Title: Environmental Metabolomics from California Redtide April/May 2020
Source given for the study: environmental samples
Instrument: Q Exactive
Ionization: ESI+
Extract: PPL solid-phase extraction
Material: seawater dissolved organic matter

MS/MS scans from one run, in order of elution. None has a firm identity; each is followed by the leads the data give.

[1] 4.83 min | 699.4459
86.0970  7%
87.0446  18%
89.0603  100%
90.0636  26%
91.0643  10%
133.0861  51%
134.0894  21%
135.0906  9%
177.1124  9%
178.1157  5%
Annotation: Small ions: 89.0603 C4H9O2+, 87.0446 C4H7O2+, 86.0970 C5H12N+. Possible markers: 89.0603 (polyethylene glycol unit).

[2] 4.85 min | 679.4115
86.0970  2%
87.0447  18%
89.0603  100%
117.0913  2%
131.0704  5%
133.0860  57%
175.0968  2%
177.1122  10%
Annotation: Likely HO-PEG15-OH, OCCOCCOCCOCCOCCOCCOCCOCCOCCOCCOCCOCCOCCOCCOCCO (C30H62O16, [M+H]+). Likely class: Organooxygen compounds. Estimated probability 0.86.
Chance of each structure for C30H62O16 [M+H]+: HO-PEG15-OH, OCCOCCOCCOCCOCCOCCOCCOCCOCCOCCOCCOCCOCCOCCOCCO (0.86) | not listed (0.14)
Annotated peaks: 87.0447 C4H7O2+ | 89.0603 C4H9O2+ (*CCOCCO) | 131.0704 C6H11O3+ | 177.1122 C8H17O4+ (*CCOCCOCCOCCO)

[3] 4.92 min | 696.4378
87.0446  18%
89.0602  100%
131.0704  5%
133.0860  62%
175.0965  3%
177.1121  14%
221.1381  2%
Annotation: Likely HO-PEG15-OH, OCCOCCOCCOCCOCCOCCOCCOCCOCCOCCOCCOCCOCCOCCOCCO (C30H62O16, [M+NH4]+). Likely class: Organooxygen compounds. Estimated probability 0.89.
Chance of each structure for C30H62O16 [M+NH4]+: HO-PEG15-OH, OCCOCCOCCOCCOCCOCCOCCOCCOCCOCCOCCOCCOCCOCCOCCO (0.89) | not listed (0.11)
Annotated peaks: 87.0446 C4H7O2+ | 89.0602 C4H9O2+ (*CCOCCO) | 131.0704 C6H11O3+ | 177.1121 C8H17O4+ (*CCOCCOCCOCCO)

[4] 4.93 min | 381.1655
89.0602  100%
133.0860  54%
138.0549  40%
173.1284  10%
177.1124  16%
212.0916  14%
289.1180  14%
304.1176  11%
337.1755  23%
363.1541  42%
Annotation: C18H25N2O7+; most likely C18H24N2O7 as [M+H]+. No structure assigned. Estimated probability 0.83.
Annotated peaks: 89.0602 C4H9O2+ | 138.0549 C7H8NO2+ | 173.1284 C8H17N2O2+ | 177.1124 C8H17O4+ | 212.0916 C10H14NO4+ loss of C8H11NO3 | 289.1180 C15H17N2O4+ loss of C3H8O3 | 304.1176 C16H18NO5+ loss of C2H7NO2 | 337.1755 C17H25N2O5+ loss of CO2

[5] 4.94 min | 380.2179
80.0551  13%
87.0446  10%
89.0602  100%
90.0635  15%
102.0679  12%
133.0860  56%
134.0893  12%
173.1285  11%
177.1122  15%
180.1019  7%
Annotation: Small ions: 173.1285 C8H17N2O2+, 89.0602 C4H9O2+, 87.0446 C4H7O2+. Possible markers: 89.0602 (polyethylene glycol unit). Formula candidates: C19H30N3O5+ (score 0.37, explains 66%).

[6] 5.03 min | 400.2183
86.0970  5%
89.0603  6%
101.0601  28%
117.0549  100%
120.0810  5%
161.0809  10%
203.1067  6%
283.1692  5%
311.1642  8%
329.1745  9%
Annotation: Best ion formula, uncertain: C16H34NO10+. A better scan would help confirm this. Estimated probability 0.68.
Annotated peaks: 89.0603 C4H9O2+ | 101.0601 C5H9O2+ | 117.0549 C5H9O3+ | 161.0809 C7H13O4+ | 203.1067 C13H15O2+ loss of C3H19NO8

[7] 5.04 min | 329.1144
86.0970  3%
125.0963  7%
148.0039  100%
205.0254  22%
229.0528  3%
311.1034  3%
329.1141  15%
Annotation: Best ion formula, uncertain: C12H22N2NaO5S+. Estimated probability 0.70.
Chance of each structure for C12H22N2O5S [M+Na]+: CCCCCC=CC(=O)NCC(=O)NCCS(=O)(=O)O (in silico) (0.18) | not listed (0.82)
Annotated peaks: 125.0963 C8H13O+ | 205.0254 C4H10N2NaO4S+ loss of C8H12O | 329.1141 C12H22N2NaO5S+ (precursor)

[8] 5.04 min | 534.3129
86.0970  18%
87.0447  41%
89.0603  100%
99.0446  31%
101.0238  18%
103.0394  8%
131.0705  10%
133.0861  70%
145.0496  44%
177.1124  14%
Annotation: Small ions: 145.0496 C6H9O4+, 131.0705 C6H11O3+, 103.0394 C4H7O3+, 101.0238 C4H5O3+, 99.0446 C5H7O2+, 89.0603 C4H9O2+, 87.0447 C4H7O2+, 86.0970 C5H12N+. Possible markers: 89.0603 (polyethylene glycol unit), 86.0970 (leucine or isoleucine immonium).

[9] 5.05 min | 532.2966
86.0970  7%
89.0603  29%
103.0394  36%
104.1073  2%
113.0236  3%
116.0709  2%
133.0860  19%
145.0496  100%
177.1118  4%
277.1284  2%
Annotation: Best ion formula, uncertain: C22H46NO13+. This spectrum alone may not be enough to confirm it. Estimated probability 0.66.
Chance of each structure for C22H42O13 [M+NH4]+: O=C(O)CCC(=O)OCCOCCOCCOCCOCCOCCOCCOCCOCCO (in silico) (0.08) | O=C(O)CCOCCOCCOCCOCCOCCOCCOCCOCCOCCC(=O)O (0.06) | not listed (0.86)
Annotated peaks: 89.0603 C4H9O2+ | 103.0394 C4H7O3+ | 145.0496 C6H9O4+ | 177.1118 C8H17O4+

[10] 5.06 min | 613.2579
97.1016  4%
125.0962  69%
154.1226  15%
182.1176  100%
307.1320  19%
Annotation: Best ion formula, uncertain: C24H45N4O10S2+. This ion alone may not settle the call. Estimated probability 0.55.
Annotated peaks: 125.0962 C8H13O+ | 154.1226 C9H16NO+ | 182.1176 C10H16NO2+

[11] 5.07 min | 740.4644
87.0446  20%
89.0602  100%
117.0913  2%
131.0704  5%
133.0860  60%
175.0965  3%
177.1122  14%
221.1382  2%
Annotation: Likely HO-PEG16-OH, OCCOCCOCCOCCOCCOCCOCCOCCOCCOCCOCCOCCOCCOCCOCCOCCO (C32H66O17, [M+NH4]+). Likely class: Organooxygen compounds. Estimated probability 0.84.
Chance of each structure for C32H66O17 [M+NH4]+: HO-PEG16-OH, OCCOCCOCCOCCOCCOCCOCCOCCOCCOCCOCCOCCOCCOCCOCCOCCO (0.84) | not listed (0.16)
Annotated peaks: 87.0446 C4H7O2+ | 89.0602 C4H9O2+ (*CCOCCO) | 131.0704 C6H11O3+ | 177.1122 C8H17O4+ (*CCOCCOCCOCCO)

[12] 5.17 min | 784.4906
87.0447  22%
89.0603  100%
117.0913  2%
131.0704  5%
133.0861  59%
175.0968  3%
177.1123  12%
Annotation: Likely HO-PEG17-OH, OCCOCCOCCOCCOCCOCCOCCOCCOCCOCCOCCOCCOCCOCCOCCOCCOCCO (C34H70O18, [M+NH4]+). Likely class: Organooxygen compounds. Estimated probability 0.87.
Chance of each structure for C34H70O18 [M+NH4]+: HO-PEG17-OH, OCCOCCOCCOCCOCCOCCOCCOCCOCCOCCOCCOCCOCCOCCOCCOCCOCCO (0.87) | not listed (0.13)
Annotated peaks: 87.0447 C4H7O2+ | 89.0603 C4H9O2+ (*CCOCCO) | 131.0704 C6H11O3+ | 177.1123 C8H17O4+ (*CCOCCOCCOCCO)

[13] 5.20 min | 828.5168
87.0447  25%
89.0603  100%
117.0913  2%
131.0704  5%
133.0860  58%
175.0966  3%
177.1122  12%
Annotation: Likely OCCOCCOCCOCCOCCOCCOCCOCCOCCOCCOCCOCCOCCOCCOCCOCCOCCOCCO (C36H74O19, [M+NH4]+). Estimated probability 0.70.
Chance of each structure for C36H74O19 [M+NH4]+: OCCOCCOCCOCCOCCOCCOCCOCCOCCOCCOCCOCCOCCOCCOCCOCCOCCOCCO (0.70) | not listed (0.30)
Annotated peaks: 87.0447 C4H7O2+ | 89.0603 C4H9O2+ (*CCOCCO) | 131.0704 C6H11O3+ | 177.1122 C8H17O4+ (*CCOCCOCCOCCO)

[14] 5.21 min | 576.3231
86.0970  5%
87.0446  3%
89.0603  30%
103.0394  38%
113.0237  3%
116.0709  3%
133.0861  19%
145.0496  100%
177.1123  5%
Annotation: Small ions: 145.0496 C6H9O4+, 103.0394 C4H7O3+, 89.0603 C4H9O2+, 86.0970 C5H12N+. Possible markers: 89.0603 (polyethylene glycol unit).

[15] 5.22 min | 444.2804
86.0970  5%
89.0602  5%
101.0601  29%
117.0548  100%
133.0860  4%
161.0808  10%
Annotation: Best ion formula, uncertain: C19H42NO10+. Likely class: Carboxylic acids and derivatives. Estimated probability 0.59.
Annotated peaks: 86.0970 C5H12N+ | 89.0602 C4H9O2+ | 101.0601 C5H9O2+ | 117.0548 C5H9O3+ | 161.0808 C7H13O4+

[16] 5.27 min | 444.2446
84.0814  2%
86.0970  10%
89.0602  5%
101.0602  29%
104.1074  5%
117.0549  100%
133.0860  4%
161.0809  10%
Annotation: C18H38NO11+; most likely C18H34O11 as [M+NH4]+. No structure assigned. Likely class: Carboxylic acids and derivatives. Estimated probability 0.78.
Chance of each structure for C18H34O11 [M+NH4]+: COC(=O)COCCOCCOCCOCCOCCOCCOCC(=O)OC (0.45) | O=C(O)CCOCCOCCOCCOCCOCCOCCOCCC(=O)O (0.16) | not listed (0.39)
Annotated peaks: 89.0602 C4H9O2+ | 101.0602 C5H9O2+ | 117.0549 C5H9O3+ | 161.0809 C7H13O4+

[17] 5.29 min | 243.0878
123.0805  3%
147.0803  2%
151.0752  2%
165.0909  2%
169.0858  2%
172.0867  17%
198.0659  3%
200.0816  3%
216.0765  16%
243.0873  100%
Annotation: Likely lumichrome, Cc1cc2nc3[nH]c(=O)[nH]c(=O)c3nc2cc1C or a close isomer (C12H10N4O2, [M+H]+). Estimated probability 0.89.
Chance of each structure for C12H10N4O2 [M+H]+: lumichrome, Cc1cc2nc3[nH]c(=O)[nH]c(=O)c3nc2cc1C (0.37) | 8,9-dimethyl-1H-pyrimido[5,4-c]cinnoline-2,4-dione, Cc1cc2nnc3c(=O)[nH]c(=O)[nH]c3c2cc1C (0.07) | not listed (0.56)
Annotated peaks: 147.0803 C10H11O+ loss of C2N4O | 172.0867 C10H10N3+ loss of C2HNO2 | 198.0659 C11H8N3O+ loss of CH3NO | 200.0816 C11H10N3O+ loss of HNCO | 216.0765 C11H10N3O2+ loss of HCN | 243.0873 C12H11N4O2+ (precursor)

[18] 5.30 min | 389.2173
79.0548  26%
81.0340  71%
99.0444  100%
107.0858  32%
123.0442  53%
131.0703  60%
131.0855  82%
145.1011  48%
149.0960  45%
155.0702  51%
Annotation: Small ions: 155.0702 C8H11O3+, 149.0960 C10H13O+, 145.1011 C11H13+, 131.0855 C10H11+, 131.0703 C6H11O3+, 123.0442 C7H7O2+, 107.0858 C8H11+, 99.0444 C5H7O2+, 81.0340 C5H5O+, 79.0548 C6H7+.

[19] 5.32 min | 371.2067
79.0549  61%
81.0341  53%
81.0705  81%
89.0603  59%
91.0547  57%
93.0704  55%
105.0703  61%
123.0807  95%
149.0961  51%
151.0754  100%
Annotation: Small ions: 149.0961 C10H13O+, 105.0703 C8H9+, 93.0704 C7H9+, 91.0547 C7H7+, 89.0603 C4H9O2+. Possible markers: 91.0547 (benzyl or tropylium), 89.0603 (polyethylene glycol unit).

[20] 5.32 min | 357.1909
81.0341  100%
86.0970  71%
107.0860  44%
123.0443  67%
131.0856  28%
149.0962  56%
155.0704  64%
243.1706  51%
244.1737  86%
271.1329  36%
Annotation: Small ions: 155.0704 C8H11O3+, 149.0962 C10H13O+, 131.0856 C10H11+, 123.0443 C7H7O2+, 107.0860 C8H11+, 86.0970 C5H12N+. Possible markers: 86.0970 (leucine or isoleucine immonium).

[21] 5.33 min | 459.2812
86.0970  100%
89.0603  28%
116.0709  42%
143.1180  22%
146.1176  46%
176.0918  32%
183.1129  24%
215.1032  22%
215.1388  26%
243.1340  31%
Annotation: Best ion formula, uncertain: C21H39N4O7+. Estimated probability 0.55.
Annotated peaks: 86.0970 C5H12N+ | 89.0603 C4H9O2+ | 116.0709 C5H10NO2+ | 143.1180 C7H15N2O+ | 146.1176 C7H16NO2+ | 176.0918 C7H14NO4+ | 183.1129 C9H15N2O2+ | 215.1032 C9H15N2O4+ | 215.1388 C10H19N2O3+ | 243.1340 C11H19N2O4+

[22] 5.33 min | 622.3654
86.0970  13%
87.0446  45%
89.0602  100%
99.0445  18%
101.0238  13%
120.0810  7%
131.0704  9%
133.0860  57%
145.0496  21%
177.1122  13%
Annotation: Small ions: 145.0496 C6H9O4+, 131.0704 C6H11O3+, 120.0810 C8H10N+, 101.0238 C4H5O3+, 99.0445 C5H7O2+, 89.0602 C4H9O2+, 87.0446 C4H7O2+, 86.0970 C5H12N+. Possible markers: 89.0602 (polyethylene glycol unit).

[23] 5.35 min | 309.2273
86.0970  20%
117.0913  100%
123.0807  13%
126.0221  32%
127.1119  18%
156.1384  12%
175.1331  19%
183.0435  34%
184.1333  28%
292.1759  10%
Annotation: Small ions: 156.1384 C9H18NO+, 117.0913 C6H13O2+, 86.0970 C5H12N+. Possible markers: 86.0970 (leucine or isoleucine immonium).

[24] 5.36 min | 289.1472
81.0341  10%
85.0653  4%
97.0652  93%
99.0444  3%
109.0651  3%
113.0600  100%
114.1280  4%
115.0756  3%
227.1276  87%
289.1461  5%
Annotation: Best ion formula, uncertain: C13H22NO6+. What was isolated is the M+1 isotope of that ion. Estimated probability 0.51.

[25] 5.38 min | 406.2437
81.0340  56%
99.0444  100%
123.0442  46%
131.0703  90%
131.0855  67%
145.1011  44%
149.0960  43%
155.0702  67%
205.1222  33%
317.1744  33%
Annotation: Formula candidates: C19H36NO8+ (score 0.73, explains 85%). Top candidate: [M+NH4]+ of C19H32O8. Assuming C19H36NO8+: peaks explained: 317.1744 C19H25O4+, 205.1222 C13H17O2+, 155.0702 C8H11O3+, 149.0960 C10H13O+, 145.1011 C11H13+, 131.0855 C10H11+, 131.0703 C6H11O3+, 123.0442 C7H7O2+, 99.0444 C5H7O2+, 81.0340 C5H5O+.

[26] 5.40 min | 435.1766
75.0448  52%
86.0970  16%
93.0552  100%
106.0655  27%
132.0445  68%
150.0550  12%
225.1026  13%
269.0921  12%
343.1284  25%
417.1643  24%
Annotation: C21H27N2O8+; most likely C21H26N2O8 as [M+H]+. No structure assigned. Likely class: Benzene and substituted derivatives. Estimated probability 0.85.
Chance of each structure for C21H26N2O8 [M+H]+: O=C(Nc1ccc(Cc2ccc(NC(=O)OCC(O)CO)cc2)cc1)OCC(O)CO (in silico) (0.20) | O=C(Nc1ccc(Cc2ccc(NC(=O)OC(CO)CO)cc2)cc1)OC(CO)CO (0.03) | not listed (0.77)
Annotated peaks: 75.0448 C3H7O2+ | 86.0970 C5H12N+ | 93.0552 C3H9O3+ | 106.0655 C7H8N+ | 132.0445 C8H6NO+ | 150.0550 C8H8NO2+ | 225.1026 C14H13N2O+ | 269.0921 C15H13N2O3+ loss of C6H14O5 | 343.1284 C18H19N2O5+ loss of C3H8O3

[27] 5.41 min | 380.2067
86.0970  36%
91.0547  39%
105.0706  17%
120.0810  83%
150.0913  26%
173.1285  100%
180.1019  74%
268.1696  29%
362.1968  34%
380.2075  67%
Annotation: C20H30NO6+; most likely C20H29NO6 as [M+H]+. No structure assigned. Estimated probability 0.82.
Annotated peaks: 86.0970 C5H12N+ | 91.0547 C7H7+ | 105.0706 C8H9+ | 120.0810 C8H10N+ | 150.0913 C9H12NO+ | 180.1019 C10H14NO2+ | 268.1696 C18H22NO+ loss of C2H8O5 | 362.1968 C20H28NO5+ loss of H2O | 380.2075 C20H30NO6+ (precursor)

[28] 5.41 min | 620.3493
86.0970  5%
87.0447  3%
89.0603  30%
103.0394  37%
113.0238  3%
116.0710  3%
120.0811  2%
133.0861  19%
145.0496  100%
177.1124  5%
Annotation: Small ions: 145.0496 C6H9O4+, 103.0394 C4H7O3+, 89.0603 C4H9O2+, 86.0970 C5H12N+. Possible markers: 89.0603 (polyethylene glycol unit).

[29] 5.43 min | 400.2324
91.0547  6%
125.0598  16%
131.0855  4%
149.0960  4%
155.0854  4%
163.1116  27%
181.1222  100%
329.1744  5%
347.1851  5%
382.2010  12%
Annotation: C20H34NO7+; most likely C20H30O7 as [M+NH4]+. No structure assigned. Estimated probability 0.82.
Annotated peaks: 91.0547 C7H7+ | 125.0598 C7H9O2+ | 131.0855 C10H11+ | 149.0960 C10H13O+ | 155.0854 C12H11+ | 163.1116 C11H15O+ | 181.1222 C11H17O2+ | 329.1744 C20H25O4+ loss of H9NO3 | 347.1851 C20H27O5+ loss of 2 H2O + NH3

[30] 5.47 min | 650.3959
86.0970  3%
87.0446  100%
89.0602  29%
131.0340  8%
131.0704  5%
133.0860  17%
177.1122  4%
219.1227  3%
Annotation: Likely CC(=O)OCCOCCOCCOCCOCCOCCOCCOCCOCCOCCOCCOCCOCCO (C28H56O15, [M+NH4]+). Likely class: Carboxylic acids and derivatives. Estimated probability 0.75.
Chance of each structure for C28H56O15 [M+NH4]+: CC(=O)OCCOCCOCCOCCOCCOCCOCCOCCOCCOCCOCCOCCOCCO (0.75) | not listed (0.25)
Annotated peaks: 87.0446 C4H7O2+ | 89.0602 C4H9O2+ | 131.0340 C5H7O4+ | 131.0704 C6H11O3+ | 177.1122 C8H17O4+

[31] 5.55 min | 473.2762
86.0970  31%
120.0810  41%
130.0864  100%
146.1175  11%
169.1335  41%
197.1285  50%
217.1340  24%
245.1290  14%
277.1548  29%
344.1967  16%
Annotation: Small ions: 169.1335 C9H17N2O+, 146.1175 C7H16NO2+, 130.0864 C6H12NO2+, 120.0810 C8H10N+, 86.0970 C5H12N+. Possible markers: 120.0810 (phenylalanine immonium), 86.0970 (leucine or isoleucine immonium).

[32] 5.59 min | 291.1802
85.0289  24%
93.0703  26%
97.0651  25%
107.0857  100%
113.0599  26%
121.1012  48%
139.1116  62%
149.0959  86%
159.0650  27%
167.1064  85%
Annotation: C14H27O6+; most likely C14H26O6 as [M+H]+. No structure assigned. Estimated probability 0.88.
Annotated peaks: 85.0289 C4H5O2+ | 93.0703 C7H9+ loss of C7H18O6 | 97.0651 C6H9O+ loss of C8H18O5 | 107.0857 C8H11+ loss of C6H16O6 | 113.0599 C6H9O2+ loss of C8H18O4 | 139.1116 C9H15O+ loss of C5H12O5 | 149.0959 C10H13O+ loss of C4H14O5 | 159.0650 C7H11O4+ loss of C7H16O2

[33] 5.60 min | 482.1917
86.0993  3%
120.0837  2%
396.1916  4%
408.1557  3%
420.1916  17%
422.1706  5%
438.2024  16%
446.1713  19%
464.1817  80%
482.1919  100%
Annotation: C25H28N3O7+; most likely C25H27N3O7 as [M+H]+. No structure assigned. Likely class: Tetrapyrroles and derivatives. Estimated probability 0.74.
Annotated peaks: 396.1916 C22H26N3O4+ loss of C3H2O3 | 420.1916 C24H26N3O4+ loss of CH2O3 | 422.1706 C23H24N3O5+ loss of C2H4O2 | 438.2024 C24H28N3O5+ loss of CO2 | 446.1713 C25H24N3O5+ loss of 2 H2O | 464.1817 C25H26N3O6+ loss of H2O | 482.1919 C25H28N3O7+ (precursor)

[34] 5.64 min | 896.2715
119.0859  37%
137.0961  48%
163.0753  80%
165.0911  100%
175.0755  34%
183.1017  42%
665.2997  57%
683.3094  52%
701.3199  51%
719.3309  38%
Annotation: Small ions: 137.0961 C9H13O+, 119.0859 C9H11+.
